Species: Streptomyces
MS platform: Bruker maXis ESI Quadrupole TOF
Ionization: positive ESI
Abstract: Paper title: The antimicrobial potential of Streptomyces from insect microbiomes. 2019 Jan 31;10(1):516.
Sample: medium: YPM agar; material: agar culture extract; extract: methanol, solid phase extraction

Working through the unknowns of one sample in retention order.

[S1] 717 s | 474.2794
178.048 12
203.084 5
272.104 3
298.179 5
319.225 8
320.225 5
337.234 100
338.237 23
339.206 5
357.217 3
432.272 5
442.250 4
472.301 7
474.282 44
Ranked ion formulas (unconfirmed): C25H41NNaO6+ 0.16; C22H40N3O8+ 0.09.

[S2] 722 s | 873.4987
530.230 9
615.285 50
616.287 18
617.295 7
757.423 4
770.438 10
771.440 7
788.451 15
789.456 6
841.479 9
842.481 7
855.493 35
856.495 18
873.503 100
Precursor loses H2O to 855.493, CH4O to 841.479.

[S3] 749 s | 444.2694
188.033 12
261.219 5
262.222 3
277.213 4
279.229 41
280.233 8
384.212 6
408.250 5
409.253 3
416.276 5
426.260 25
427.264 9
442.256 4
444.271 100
Precursor loses H2O to 426.260, CO to 416.276, 2 H2O to 408.250.

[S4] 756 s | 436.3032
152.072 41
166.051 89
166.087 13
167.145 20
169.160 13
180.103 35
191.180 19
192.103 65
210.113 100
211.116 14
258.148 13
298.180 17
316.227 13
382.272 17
Precursor loses 3 H2O to 382.272. Ranked ion formulas (unconfirmed): C25H42NO5+ 0.65. Under C25H42NO5+: assigned ions: 316.227 C20H30NO2+, 210.113 C11H16NO3+, 192.103 C11H14NO2+, 191.180 C14H23+, 180.103 C10H14NO2+, 169.160 C11H21O+, 167.145 C11H19O+, 166.087 C9H12NO2+, 166.051 C8H8NO3+, 152.072 C8H10NO2+.

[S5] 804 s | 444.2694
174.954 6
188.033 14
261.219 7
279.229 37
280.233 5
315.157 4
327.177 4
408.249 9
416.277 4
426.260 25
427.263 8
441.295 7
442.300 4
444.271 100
Precursor loses H2O to 426.260, CO to 416.277, 2 H2O to 408.249.

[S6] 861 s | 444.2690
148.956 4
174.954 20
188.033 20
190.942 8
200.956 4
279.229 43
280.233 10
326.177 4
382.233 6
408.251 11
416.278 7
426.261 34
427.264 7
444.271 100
Precursor loses H2O to 426.261, CO to 416.278, 2 H2O to 408.251.

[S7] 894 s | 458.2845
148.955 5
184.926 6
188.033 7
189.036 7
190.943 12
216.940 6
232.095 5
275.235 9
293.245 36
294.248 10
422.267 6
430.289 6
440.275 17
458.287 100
Precursor loses H2O to 440.275, CO to 430.289, 2 H2O to 422.267.
